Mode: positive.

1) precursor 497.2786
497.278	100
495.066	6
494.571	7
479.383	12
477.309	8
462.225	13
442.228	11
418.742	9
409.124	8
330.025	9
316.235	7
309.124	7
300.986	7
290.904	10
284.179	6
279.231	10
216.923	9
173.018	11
Best ion formula, uncertain: C28H43NaO4P+. This ion alone may not settle the call. Observed at 7.7 min.

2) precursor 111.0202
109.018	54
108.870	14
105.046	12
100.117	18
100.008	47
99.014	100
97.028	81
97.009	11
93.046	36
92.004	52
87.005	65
Best ion formula, uncertain: C2H8O3P+. This scan alone may not settle the call. Some main peaks are unassigned, so the spectrum may be mixed. Observed at 7.8 min.

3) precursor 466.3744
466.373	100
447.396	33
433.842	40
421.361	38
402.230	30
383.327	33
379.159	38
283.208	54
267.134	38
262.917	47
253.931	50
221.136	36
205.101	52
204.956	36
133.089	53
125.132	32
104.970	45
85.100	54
No annotation. Observed at 7.8 min.

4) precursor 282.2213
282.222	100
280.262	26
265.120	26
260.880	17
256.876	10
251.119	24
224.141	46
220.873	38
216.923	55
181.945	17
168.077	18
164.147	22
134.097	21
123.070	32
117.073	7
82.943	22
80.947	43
Composition C20H28N+; not identified further. This scan alone may not settle the call. Some main peaks are unassigned, so the spectrum may be mixed. Observed at 7.9 min.

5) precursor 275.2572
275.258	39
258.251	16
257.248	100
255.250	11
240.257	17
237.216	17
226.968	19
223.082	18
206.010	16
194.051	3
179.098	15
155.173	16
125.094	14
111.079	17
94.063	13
Composition C16H35O3+; not identified further. This scan alone may not settle the call. Observed at 7.9 min.

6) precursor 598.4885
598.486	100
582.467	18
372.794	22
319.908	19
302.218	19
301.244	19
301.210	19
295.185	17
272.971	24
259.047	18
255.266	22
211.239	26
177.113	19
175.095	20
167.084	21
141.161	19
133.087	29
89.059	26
Best ion formula, uncertain: C31H68NO9+. Observed at 7.9 min.

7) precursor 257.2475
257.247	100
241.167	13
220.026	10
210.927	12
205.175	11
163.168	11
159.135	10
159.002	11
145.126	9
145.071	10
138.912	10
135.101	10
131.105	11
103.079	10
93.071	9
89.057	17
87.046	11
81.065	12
Best ion formula, uncertain: C16H33O2+. Observed at 7.9 min.

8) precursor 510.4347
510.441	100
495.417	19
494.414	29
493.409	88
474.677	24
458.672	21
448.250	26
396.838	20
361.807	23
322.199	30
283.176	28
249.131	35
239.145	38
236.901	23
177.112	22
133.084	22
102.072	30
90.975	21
Precursor loses NH3 to 493.409. Observed at 7.9 min.

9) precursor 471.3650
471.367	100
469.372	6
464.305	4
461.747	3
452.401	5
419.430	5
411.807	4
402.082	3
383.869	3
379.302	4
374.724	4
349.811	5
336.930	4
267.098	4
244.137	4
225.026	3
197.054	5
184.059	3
Best ion formula, uncertain: C25H52NaO6+. This ion alone may not settle the call. Observed at 8.0 min.

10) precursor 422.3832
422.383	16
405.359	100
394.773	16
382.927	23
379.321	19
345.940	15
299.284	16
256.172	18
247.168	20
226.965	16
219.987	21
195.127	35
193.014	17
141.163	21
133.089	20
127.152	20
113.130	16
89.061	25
Likely formula C23H48O5 ([M+NH4]+, ion C23H52NO5+). Some main peaks are unassigned, so the spectrum may be mixed. Observed at 8.0 min.

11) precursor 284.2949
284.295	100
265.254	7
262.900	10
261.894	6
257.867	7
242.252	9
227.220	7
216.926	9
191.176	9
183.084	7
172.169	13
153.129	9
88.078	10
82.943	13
Likely formula C18H37NO ([M+H]+, ion C18H38NO+). Observed at 8.0 min.

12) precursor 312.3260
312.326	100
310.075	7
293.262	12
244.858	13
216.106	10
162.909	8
Best ion formula, uncertain: C20H42NO+. This scan alone may not settle the call. Observed at 8.4 min.

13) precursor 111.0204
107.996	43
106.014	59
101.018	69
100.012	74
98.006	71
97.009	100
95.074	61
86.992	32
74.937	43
Likely formula C2H7O3P ([M+H]+, ion C2H8O3P+). Some main peaks are unassigned, so the spectrum may be mixed. Observed at 8.4 min.

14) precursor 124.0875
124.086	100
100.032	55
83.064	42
Best ion formula, uncertain: C6H10N3+. This scan alone may not settle the call. Observed at 8.4 min.

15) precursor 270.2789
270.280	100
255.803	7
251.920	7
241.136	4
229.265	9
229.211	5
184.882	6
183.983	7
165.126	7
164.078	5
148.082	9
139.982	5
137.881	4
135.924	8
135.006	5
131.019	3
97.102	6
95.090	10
Best ion formula, uncertain: C17H36NO+. This scan alone may not settle the call. Observed at 8.5 min.

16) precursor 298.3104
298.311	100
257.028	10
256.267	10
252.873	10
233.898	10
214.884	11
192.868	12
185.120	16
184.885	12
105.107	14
Best ion formula, uncertain: C19H40NO+. Observed at 8.5 min.

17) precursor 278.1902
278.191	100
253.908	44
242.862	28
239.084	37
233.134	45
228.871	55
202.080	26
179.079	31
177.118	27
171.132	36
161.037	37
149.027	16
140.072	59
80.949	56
Best ion formula, uncertain: C20H24N+. This scan alone may not settle the call. Some main peaks are unassigned, so the spectrum may be mixed. Observed at 8.7 min.

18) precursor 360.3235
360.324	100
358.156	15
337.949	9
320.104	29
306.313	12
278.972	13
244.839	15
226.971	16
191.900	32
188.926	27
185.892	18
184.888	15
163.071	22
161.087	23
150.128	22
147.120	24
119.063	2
Best ion formula, uncertain: C22H43NNaO+. This ion alone may not settle the call. Some main peaks are unassigned, so the spectrum may be mixed. Observed at 8.7 min.

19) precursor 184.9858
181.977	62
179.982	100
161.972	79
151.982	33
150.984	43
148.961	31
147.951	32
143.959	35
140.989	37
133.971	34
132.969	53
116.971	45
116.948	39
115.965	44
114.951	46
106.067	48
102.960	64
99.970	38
Likely inorganic or metal-containing ion. This scan alone may not settle the call. (p = 0.77). Observed at 8.9 min.

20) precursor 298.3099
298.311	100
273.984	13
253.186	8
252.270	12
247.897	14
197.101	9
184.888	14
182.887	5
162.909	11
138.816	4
Composition C19H40NO+; not identified further. Observed at 8.9 min.

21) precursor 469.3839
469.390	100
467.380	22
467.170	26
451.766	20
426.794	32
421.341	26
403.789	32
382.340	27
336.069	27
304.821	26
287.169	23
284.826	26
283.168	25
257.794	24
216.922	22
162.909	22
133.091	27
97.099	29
Best ion formula, uncertain: C26H54NaO5+. This ion alone may not settle the call. Some main peaks are unassigned, so the spectrum may be mixed. Observed at 8.9 min.

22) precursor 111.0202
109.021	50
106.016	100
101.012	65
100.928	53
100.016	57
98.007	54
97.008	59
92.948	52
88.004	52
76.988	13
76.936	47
Best ion formula, uncertain: C2H8O3P+. Some main peaks are unassigned, so the spectrum may be mixed. Observed at 9.0 min.

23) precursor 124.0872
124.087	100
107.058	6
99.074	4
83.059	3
Best ion formula, uncertain: C6H10N3+. Observed at 9.1 min.

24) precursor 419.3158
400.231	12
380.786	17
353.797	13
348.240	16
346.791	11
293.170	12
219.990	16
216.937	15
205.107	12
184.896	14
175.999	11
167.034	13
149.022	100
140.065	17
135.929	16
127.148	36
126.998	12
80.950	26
Composition C26H43O4+; not identified further. Some main peaks are unassigned, so the spectrum may be mixed. Observed at 9.1 min.

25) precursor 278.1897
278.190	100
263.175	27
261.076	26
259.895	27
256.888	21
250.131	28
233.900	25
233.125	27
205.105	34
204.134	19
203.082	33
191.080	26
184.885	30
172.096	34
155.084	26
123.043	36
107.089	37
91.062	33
Composition C20H24N+; not identified further. This scan alone may not settle the call. Some main peaks are unassigned, so the spectrum may be mixed. Observed at 9.2 min.

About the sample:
Organism listed for the study: Homo sapiens
MS platform: maXis
Preparation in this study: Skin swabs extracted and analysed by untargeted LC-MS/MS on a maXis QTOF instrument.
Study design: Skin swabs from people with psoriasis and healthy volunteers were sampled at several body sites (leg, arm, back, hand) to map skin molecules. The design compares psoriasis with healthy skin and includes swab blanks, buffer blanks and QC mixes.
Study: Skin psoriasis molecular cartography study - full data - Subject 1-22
